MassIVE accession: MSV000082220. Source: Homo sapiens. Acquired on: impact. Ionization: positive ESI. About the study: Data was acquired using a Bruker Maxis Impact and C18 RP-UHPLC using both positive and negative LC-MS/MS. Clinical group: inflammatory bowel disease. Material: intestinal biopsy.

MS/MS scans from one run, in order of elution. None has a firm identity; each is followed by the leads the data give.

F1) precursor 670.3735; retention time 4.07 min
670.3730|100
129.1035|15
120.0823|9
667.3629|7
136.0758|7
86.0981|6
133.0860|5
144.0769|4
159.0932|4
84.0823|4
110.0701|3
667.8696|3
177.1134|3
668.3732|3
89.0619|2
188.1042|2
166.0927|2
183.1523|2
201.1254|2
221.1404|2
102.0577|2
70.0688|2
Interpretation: By mass alone: 144.0769 C5H10N3O2+.

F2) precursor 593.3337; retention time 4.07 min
343.1656|100 [C19H23N2O4+]
344.1704|31
470.2662|20 [C26H36N3O5+ loss of C7H9NO]
591.3163|20
345.1786|13 [C14H25N4O6+]
129.1025|13
136.0752|7
471.2650|7
467.2433|7
466.2348|6 [C26H32N3O5+ loss of C7H13NO]
84.0824|5
110.0710|5 [C5H8N3+]
120.0807|5
159.0911|4
468.2454|4
469.2553|4
593.3364|3 [precursor]
346.1817|3
70.0671|3
84.0455|2
Interpretation: C33H45N4O6+; most likely C33H44N4O6 as [M+H]+. No structure assigned. Confidence 0.84.
Chance of each structure for C33H44N4O6 [M+H]+: CCC1=C(C)C(=O)NC1CC1=NC(=Cc2[nH]c(CC3NC(=O)C(CC)C3C)c(C)c2CCC(=O)O)C(CCC(=O)O)=C1C (in silico), p=0.12 | CCC=C(C)C(Cc1[nH]c(C=C2N=C(CC3NC(=O)C(C)=C3CC)C(C)=C2CCC(=O)O)c(CCC(=O)O)c1C)NC=O, p=0.04 | something else, p=0.84

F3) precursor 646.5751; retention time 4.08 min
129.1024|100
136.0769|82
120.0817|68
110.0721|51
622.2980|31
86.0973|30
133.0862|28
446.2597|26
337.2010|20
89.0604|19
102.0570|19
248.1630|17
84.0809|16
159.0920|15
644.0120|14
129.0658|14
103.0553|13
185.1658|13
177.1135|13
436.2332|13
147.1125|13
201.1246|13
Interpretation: By mass alone: 159.0920 C10H11N2+, 129.0658 C5H9N2O2+, 103.0553 C8H7+, 89.0604 C4H9O2+, 86.0973 C5H12N+, 84.0809 C5H10N+.

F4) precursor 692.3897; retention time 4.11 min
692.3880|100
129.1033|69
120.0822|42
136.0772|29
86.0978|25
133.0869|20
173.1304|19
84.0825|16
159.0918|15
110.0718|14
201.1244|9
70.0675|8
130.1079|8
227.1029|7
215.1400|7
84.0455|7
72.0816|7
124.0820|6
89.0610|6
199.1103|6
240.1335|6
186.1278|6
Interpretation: By mass alone: 159.0918 C10H11N2+, 133.0869 C6H13O3+, 110.0718 C5H8N3+, 89.0610 C4H9O2+, 84.0455 C4H6NO+, 72.0816 C4H10N+.

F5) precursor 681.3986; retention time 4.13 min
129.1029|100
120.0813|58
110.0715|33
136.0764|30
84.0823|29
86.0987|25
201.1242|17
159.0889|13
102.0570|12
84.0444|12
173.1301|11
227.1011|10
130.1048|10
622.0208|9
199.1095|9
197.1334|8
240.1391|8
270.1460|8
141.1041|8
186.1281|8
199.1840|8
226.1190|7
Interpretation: By mass alone: 110.0715 C5H8N3+, 84.0444 C4H6NO+.

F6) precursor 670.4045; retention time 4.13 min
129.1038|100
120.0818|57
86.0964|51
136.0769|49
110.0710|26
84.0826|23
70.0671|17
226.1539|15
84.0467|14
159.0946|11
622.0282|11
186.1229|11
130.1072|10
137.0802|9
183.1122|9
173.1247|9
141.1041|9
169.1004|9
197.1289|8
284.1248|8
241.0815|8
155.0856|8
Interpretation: By mass alone: 155.0856 C12H11+, 110.0710 C5H8N3+, 86.0964 C5H12N+.

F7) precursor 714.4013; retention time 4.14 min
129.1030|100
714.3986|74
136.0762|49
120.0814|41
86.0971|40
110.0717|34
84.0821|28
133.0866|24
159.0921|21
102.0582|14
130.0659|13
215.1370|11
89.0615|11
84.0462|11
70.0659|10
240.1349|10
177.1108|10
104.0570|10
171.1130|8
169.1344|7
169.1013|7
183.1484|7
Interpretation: By mass alone: 169.1013 C13H13+, 159.0921 C10H11N2+, 133.0866 C6H13O3+, 130.0659 C9H8N+, 110.0717 C5H8N3+, 86.0971 C5H12N+, 84.0821 C5H10N+, 70.0659 C4H8N+.

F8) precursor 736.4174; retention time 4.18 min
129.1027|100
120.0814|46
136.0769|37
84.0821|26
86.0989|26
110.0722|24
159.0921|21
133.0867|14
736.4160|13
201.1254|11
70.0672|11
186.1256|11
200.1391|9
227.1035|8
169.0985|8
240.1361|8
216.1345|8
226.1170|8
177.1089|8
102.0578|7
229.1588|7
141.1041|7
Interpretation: By mass alone: 159.0921 C10H11N2+, 133.0867 C6H13O3+.

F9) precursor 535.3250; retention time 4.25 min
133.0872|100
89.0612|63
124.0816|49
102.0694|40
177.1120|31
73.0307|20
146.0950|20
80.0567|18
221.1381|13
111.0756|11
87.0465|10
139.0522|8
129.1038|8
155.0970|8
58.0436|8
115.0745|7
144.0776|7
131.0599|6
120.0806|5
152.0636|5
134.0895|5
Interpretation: By mass alone: 133.0872 C6H13O3+.

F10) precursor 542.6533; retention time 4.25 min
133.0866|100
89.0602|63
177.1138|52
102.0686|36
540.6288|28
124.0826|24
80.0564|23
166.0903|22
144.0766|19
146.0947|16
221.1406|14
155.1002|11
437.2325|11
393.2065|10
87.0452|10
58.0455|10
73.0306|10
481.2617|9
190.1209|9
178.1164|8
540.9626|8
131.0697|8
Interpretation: By mass alone: 89.0602 C4H9O2+, 87.0452 C4H7O2+.

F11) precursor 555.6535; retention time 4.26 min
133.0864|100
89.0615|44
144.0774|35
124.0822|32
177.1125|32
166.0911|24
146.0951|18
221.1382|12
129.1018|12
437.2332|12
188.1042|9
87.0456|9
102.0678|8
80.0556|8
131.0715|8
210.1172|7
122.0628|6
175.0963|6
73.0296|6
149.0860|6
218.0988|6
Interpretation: By mass alone: 144.0774 C5H10N3O2+, 131.0715 C6H11O3+, 73.0296 C3H5O2+.

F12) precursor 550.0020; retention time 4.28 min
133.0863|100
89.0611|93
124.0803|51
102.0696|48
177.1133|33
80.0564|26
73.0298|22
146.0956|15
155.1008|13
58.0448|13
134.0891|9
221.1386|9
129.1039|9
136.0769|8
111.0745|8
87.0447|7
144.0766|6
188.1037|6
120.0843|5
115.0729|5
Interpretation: By mass alone: 144.0766 C5H10N3O2+, 87.0447 C4H7O2+.

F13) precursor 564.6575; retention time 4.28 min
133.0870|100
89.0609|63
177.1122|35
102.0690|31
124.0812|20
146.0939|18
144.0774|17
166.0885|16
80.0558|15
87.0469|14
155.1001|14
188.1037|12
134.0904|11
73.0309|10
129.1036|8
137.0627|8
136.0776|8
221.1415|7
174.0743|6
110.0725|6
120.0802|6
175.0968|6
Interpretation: By mass alone: 144.0774 C5H10N3O2+, 133.0870 C6H13O3+, 89.0609 C4H9O2+.

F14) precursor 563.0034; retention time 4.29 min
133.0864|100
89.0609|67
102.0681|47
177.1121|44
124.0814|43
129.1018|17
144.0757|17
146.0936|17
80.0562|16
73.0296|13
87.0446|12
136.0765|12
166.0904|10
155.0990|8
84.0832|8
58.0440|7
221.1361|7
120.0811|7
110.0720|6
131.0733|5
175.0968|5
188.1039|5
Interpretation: By mass alone: 89.0609 C4H9O2+, 87.0446 C4H7O2+, 73.0296 C3H5O2+.

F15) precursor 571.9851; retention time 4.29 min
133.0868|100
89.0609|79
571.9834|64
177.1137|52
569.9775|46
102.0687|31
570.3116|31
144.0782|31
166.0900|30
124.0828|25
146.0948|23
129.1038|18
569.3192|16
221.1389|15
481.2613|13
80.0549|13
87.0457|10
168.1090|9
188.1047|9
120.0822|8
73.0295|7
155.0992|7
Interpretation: By mass alone: 133.0868 C6H13O3+, 89.0609 C4H9O2+, 73.0295 C3H5O2+.

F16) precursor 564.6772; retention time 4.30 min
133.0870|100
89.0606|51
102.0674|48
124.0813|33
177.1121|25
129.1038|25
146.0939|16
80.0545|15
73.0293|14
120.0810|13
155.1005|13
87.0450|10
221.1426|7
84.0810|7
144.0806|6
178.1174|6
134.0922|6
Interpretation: By mass alone: 133.0870 C6H13O3+, 89.0606 C4H9O2+, 87.0450 C4H7O2+, 84.0810 C5H10N+, 73.0293 C3H5O2+.

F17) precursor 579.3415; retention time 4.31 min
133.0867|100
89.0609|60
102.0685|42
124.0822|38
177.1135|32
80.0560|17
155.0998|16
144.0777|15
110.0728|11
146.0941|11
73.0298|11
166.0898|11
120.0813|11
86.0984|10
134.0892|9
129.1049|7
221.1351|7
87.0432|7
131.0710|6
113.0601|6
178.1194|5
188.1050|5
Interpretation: By mass alone: 133.0867 C6H13O3+, 131.0710 C6H11O3+, 89.0609 C4H9O2+.

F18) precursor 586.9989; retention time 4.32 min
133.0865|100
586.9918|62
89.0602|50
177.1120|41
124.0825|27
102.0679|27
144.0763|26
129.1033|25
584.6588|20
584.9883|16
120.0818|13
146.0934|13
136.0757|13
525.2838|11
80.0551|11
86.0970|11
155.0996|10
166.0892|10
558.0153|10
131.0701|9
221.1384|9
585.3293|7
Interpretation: By mass alone: 89.0602 C4H9O2+, 86.0970 C5H12N+.

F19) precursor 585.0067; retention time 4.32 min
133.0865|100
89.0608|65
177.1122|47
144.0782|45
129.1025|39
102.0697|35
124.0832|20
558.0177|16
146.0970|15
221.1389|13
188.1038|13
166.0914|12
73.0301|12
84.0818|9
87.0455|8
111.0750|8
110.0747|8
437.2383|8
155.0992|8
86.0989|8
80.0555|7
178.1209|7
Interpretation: By mass alone: 146.0970 C10H12N+, 89.0608 C4H9O2+, 84.0818 C5H10N+.

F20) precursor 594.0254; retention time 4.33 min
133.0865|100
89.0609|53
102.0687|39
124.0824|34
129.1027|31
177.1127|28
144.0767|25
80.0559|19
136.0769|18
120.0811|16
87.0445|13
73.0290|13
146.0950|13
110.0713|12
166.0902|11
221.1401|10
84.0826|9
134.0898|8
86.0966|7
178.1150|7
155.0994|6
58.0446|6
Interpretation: By mass alone: 144.0767 C5H10N3O2+, 110.0713 C5H8N3+, 89.0609 C4H9O2+, 87.0445 C4H7O2+, 86.0966 C5H12N+, 73.0290 C3H5O2+.

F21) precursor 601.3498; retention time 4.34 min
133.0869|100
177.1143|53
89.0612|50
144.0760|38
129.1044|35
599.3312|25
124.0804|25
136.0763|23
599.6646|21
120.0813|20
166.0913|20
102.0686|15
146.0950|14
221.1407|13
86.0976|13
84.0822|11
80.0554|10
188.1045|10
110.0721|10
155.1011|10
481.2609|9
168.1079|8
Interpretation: By mass alone: 133.0869 C6H13O3+, 86.0976 C5H12N+.

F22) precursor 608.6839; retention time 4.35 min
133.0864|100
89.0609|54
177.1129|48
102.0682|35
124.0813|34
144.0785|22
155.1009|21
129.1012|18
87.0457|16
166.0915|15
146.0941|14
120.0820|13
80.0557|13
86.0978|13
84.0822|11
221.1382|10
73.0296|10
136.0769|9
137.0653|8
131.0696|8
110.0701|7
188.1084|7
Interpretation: By mass alone: 89.0609 C4H9O2+, 73.0296 C3H5O2+.
